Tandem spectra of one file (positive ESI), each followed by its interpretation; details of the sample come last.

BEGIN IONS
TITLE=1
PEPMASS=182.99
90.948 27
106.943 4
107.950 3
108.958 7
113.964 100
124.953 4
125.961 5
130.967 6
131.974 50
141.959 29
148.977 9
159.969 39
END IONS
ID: Reads as inorganic or metal-containing ion. RT = 31 s

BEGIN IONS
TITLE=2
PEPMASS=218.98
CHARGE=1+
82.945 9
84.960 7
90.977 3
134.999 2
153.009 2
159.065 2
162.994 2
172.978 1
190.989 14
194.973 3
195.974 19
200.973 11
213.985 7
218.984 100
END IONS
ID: Reads as inorganic or metal-containing ion. RT = 34 s

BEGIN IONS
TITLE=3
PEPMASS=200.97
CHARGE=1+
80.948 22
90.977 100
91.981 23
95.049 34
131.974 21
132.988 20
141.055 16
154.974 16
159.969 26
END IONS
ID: Reads as inorganic or metal-containing ion. RT = 35 s

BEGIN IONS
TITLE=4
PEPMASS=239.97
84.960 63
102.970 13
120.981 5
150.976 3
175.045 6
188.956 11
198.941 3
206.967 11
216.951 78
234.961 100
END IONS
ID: Reads as inorganic or metal-containing ion. RT = 34 s

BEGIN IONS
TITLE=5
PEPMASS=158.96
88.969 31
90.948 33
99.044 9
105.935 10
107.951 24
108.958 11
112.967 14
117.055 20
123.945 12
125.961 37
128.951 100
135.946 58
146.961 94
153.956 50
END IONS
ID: Reads as inorganic or metal-containing ion. RT = 31 s

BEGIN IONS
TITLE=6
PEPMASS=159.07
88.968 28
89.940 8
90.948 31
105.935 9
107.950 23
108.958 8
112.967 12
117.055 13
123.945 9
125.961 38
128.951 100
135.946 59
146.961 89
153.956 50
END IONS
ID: Reads as inorganic or metal-containing ion. RT = 29 s

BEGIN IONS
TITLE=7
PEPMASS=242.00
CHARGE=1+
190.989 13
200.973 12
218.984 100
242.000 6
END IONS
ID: Reads as inorganic or metal-containing ion. RT = 34 s

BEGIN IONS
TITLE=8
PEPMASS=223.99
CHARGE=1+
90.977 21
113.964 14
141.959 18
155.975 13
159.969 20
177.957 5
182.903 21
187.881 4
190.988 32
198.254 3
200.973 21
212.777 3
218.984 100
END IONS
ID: Reads as inorganic or metal-containing ion. RT = 34 s

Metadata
Source given for the study: environmental samples
Mass spectrometer: Q Exactive
This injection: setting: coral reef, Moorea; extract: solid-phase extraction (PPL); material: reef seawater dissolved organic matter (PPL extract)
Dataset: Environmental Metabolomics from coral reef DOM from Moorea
